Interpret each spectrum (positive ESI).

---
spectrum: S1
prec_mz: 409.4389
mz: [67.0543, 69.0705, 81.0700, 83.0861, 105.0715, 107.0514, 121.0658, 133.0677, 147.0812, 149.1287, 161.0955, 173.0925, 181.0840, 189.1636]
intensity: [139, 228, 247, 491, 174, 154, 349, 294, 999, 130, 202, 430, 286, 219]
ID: Low-mass fragments fit 83.0861 C6H11+, 81.0700 C6H9+, 69.0705 C5H9+, 67.0543 C5H7+. No confident formula. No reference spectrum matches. Retention time: 10.3 min.

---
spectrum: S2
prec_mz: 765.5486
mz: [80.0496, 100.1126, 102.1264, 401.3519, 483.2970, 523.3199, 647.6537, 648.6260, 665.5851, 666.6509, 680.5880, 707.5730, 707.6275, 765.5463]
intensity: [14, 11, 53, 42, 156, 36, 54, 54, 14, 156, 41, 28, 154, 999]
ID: Best ion formula, uncertain: C40H79NO10P+. What was isolated is the M+1 isotope of that ion. Retention time: 11.2 min.

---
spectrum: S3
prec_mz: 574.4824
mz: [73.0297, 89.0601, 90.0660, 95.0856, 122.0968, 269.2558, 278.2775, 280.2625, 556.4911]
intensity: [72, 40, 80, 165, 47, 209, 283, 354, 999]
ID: Low-mass fragments fit 95.0856 C7H11+, 73.0297 C3H5O2+. No confident formula. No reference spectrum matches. Retention time: 11.1 min.

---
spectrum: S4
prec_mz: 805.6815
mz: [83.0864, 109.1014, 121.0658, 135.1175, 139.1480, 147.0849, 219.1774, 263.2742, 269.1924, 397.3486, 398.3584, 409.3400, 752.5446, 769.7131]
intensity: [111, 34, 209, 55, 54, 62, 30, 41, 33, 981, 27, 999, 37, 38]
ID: Low-mass fragments fit 139.1480 C10H19+, 135.1175 C10H15+, 83.0864 C6H11+. No confident formula. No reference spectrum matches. Retention time: 10.2 min.

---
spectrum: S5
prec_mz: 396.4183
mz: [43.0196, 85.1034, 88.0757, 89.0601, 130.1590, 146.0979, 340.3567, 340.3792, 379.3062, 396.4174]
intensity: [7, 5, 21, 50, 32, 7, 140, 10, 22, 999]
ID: Best ion formula, uncertain: C26H54NO+. Estimated probability 0.75. Retention time: 10.8 min.
Fragment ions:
- 88.0757 C4H10NO+
- 130.1590 C8H20N+
- 340.3567 C22H46NO+ loss of C4H8
- 396.4174 C26H54NO+ (precursor)
Chance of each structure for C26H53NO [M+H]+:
- N,N-dibutyloctadecanamide, CCCCCCCCCCCCCCCCCC(=O)N(CCCC)CCCC: 13%
- other: 87%

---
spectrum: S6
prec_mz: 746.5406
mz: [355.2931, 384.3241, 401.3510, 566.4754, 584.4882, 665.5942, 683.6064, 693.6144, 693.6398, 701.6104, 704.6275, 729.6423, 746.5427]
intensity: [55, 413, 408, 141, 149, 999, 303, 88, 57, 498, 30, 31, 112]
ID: Neutral losses: C6H10O5 to 584.4882, C6H12O6 to 566.4754. No confident formula. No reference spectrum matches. Retention time: 9.7 min.

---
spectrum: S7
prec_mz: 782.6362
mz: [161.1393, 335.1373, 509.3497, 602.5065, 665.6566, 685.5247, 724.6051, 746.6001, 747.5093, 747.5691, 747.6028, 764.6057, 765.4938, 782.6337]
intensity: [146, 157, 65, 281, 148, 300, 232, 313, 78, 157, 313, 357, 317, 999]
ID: Neutral losses: H2O + NH3 to 747.6028. Low-mass fragments fit 161.1393 C6H17N4O+. No confident formula. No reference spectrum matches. Retention time: 10.0 min.

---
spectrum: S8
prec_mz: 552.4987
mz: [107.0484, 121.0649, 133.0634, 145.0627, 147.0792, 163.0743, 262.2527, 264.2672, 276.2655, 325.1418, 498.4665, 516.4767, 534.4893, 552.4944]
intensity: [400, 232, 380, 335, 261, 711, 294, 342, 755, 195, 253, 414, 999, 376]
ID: Best ion formula, uncertain: C34H66NO4+. Estimated probability 0.83. Retention time: 10.7 min.
Fragment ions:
- 107.0484 C7H7O+
- 121.0649 C8H9O+
- 133.0634 C9H9O+
- 147.0792 C10H11O+
- 163.0743 C10H11O2+
- 262.2527 C18H32N+
- 264.2672 C18H34N+
- 498.4665 C34H60NO+ loss of 3 H2O
- 516.4767 C34H62NO2+ loss of 2 H2O
- 534.4893 C34H64NO3+ loss of H2O
- 552.4944 C34H66NO4+ (precursor)

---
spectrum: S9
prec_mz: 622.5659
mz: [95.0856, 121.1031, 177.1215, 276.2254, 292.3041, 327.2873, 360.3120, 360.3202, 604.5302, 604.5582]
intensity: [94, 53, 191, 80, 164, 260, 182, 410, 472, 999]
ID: Neutral losses: H2O to 604.5582. Low-mass fragments fit 95.0856 C7H11+. No confident formula. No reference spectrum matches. Retention time: 11.3 min.

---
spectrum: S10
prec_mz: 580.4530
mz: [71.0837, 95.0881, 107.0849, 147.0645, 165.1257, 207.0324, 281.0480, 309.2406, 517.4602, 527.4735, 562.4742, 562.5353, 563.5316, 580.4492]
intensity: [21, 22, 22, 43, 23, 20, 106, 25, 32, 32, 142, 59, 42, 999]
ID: No confident formula. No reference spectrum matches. Retention time: 10.4 min.

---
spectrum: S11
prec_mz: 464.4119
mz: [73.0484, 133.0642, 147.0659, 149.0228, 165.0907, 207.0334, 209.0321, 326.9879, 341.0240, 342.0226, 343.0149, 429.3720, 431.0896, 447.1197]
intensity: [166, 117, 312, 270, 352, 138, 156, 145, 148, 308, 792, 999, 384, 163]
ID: Best ion formula, uncertain: C29H54NO3+. Some main peaks are unassigned, so the spectrum may be mixed. Retention time: 10.1 min.

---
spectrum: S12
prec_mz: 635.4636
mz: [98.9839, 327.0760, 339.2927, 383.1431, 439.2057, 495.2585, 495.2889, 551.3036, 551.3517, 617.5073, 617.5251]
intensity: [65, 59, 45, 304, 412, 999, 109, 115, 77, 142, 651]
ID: Ion formula C39H64NaO5+; adduct and structure open. Another ion of the same compound would help confirm this. Retention time: 10.4 min.

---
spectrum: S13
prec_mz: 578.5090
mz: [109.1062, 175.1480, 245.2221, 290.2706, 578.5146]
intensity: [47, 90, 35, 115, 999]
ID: Tentatively the lipid Cer 34:0;O3 (C34H69NO4, [M+Na]+). Another ion of the same compound would help confirm this. Estimated probability 0.55. Retention time: 10.8 min.
Fragment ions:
- 175.1480 C13H19+
- 290.2706 C16H36NO3+
- 578.5146 C34H69NNaO4+ (precursor)

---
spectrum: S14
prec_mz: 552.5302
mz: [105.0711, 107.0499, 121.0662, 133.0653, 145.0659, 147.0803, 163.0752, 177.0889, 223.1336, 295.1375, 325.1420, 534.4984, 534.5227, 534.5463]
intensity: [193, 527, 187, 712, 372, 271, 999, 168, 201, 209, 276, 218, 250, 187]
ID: Best ion formula, uncertain: C35H70NO3+. A better scan would help confirm this. Retention time: 11.2 min.

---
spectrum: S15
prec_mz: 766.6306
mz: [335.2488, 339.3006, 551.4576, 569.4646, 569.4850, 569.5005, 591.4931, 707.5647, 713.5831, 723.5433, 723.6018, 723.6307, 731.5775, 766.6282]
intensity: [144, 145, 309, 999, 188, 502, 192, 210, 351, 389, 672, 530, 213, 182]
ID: No confident formula. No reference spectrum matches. Retention time: 10.2 min.

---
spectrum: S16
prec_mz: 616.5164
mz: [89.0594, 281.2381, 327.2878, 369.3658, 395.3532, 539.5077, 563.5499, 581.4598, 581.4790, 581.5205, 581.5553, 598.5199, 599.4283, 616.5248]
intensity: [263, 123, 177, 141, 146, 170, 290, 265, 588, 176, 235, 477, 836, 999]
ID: Neutral losses: H2O + NH3 to 581.4790. Low-mass fragments fit 89.0594 C4H9O2+. Possible markers: 89.0594 (polyethylene glycol unit). No confident formula. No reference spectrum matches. Retention time: 10.7 min.

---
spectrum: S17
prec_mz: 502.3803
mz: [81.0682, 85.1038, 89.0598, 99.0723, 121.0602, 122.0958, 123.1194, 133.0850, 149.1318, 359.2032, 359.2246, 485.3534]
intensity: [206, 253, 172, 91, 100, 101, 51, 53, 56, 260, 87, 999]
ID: Neutral losses: NH3 to 485.3534. Low-mass fragments fit 89.0598 C4H9O2+. Possible markers: 89.0598 (polyethylene glycol unit). No confident formula. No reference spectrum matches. Retention time: 9.9 min.

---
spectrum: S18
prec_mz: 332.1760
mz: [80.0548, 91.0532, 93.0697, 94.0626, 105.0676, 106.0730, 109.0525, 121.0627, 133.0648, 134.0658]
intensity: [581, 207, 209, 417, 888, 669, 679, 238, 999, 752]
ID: Best ion formula, uncertain: C19H24NO4+. What was isolated is the M+2 isotope of that ion. Retention time: 10.0 min.

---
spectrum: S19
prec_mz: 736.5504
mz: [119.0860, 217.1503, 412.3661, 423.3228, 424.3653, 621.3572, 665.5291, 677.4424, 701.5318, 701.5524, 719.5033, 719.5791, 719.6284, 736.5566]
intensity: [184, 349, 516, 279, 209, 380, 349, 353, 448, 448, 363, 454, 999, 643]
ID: Low-mass fragments fit 119.0860 C9H11+. No confident formula. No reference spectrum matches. Retention time: 10.0 min.

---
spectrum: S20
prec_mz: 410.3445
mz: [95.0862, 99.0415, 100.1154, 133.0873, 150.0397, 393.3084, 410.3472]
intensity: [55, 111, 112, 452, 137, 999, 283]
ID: Low-mass fragments fit 95.0862 C7H11+. Candidate ion formulas, none certain: C25H48NOS+, score 0.19. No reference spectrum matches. Retention time: 9.6 min.

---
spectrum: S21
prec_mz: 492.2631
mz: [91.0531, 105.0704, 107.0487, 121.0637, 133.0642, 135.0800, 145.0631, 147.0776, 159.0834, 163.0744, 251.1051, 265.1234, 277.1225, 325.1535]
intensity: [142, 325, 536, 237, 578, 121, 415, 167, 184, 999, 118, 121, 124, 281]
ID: Best ion formula, uncertain: C26H38NO8+. Estimated probability 0.51. Retention time: 10.9 min.
Fragment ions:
- 91.0531 C7H7+
- 105.0704 C8H9+
- 107.0487 C7H7O+
- 121.0637 C8H9O+
- 133.0642 C9H9O+
- 135.0800 C9H11O+
- 163.0744 C10H11O2+
- 251.1051 C17H15O2+
- 265.1234 C18H17O2+

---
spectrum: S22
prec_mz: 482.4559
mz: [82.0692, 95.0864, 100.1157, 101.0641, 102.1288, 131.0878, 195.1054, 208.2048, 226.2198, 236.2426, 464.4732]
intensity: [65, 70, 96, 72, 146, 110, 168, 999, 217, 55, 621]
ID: Low-mass fragments fit 102.1288 C6H16N+, 95.0864 C7H11+. No confident formula. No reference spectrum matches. Retention time: 10.3 min.

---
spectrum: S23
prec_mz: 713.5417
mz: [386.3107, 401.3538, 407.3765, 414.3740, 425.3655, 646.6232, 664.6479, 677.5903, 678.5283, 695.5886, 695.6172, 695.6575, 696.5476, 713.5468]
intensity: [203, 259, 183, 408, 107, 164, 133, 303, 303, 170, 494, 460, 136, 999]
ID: Best ion formula, uncertain: C40H74NO9+. What was isolated is the M+1 isotope of that ion. Retention time: 10.2 min.

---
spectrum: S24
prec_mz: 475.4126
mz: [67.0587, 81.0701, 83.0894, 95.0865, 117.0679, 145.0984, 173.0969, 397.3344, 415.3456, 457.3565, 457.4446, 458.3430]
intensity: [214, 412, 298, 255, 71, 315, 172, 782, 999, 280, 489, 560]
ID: Low-mass fragments fit 95.0865 C7H11+, 81.0701 C6H9+. No confident formula. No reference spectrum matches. Retention time: 9.6 min.

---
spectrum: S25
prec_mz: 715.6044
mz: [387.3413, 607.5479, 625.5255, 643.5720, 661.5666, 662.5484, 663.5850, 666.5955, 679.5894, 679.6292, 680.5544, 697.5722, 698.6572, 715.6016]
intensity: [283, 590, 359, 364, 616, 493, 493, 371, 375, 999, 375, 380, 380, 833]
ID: Neutral losses: HCl to 679.6292. No confident formula. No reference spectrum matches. Retention time: 10.2 min.

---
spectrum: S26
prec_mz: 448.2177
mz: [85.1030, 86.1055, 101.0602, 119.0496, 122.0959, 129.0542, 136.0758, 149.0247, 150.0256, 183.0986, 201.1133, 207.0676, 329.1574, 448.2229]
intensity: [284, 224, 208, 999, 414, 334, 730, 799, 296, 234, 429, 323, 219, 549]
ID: No confident formula. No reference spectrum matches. Retention time: 11.3 min.

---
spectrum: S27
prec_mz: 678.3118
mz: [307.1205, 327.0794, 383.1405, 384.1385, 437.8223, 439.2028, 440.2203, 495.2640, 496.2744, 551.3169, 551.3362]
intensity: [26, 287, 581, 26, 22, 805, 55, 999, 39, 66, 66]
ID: Candidate ion formulas, none certain: C34H48NO13+, score 0.17. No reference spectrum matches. Retention time: 10.9 min.

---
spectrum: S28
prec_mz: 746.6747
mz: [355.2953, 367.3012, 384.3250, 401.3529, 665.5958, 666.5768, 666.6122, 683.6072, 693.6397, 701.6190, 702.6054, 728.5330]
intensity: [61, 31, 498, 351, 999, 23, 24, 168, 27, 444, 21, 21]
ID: Neutral losses: C2H7N to 701.6190. Candidate ion formulas, none certain: C46H88N3O4+, score 0.14. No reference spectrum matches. Retention time: 10.0 min.

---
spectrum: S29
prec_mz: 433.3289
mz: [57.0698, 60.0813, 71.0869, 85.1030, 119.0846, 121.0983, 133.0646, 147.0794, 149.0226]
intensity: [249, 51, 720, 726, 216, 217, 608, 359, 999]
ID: Tentatively CCCCCCCCCCOC(=O)c1ccccc1C(=O)OCCC(C)CC(C)(C)C or a related isomer (C27H44O4, [M+H]+). Likely class: Benzene and substituted derivatives. Estimated probability 0.52. Retention time: 9.8 min.
Fragment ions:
- 57.0698 C4H9+
- 71.0869 C5H11+
- 119.0846 C9H11+
- 133.0646 C9H9O+
- 147.0794 C10H11O+
- 149.0226 C8H5O3+

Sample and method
MS platform: TripleTOF 5600
Sample metadata: method: positive mode, TripleTOF 5600; run type: pooled QC
Project: Nitrogen deposition soil samples
Keywords: untargeted soil metabolomics
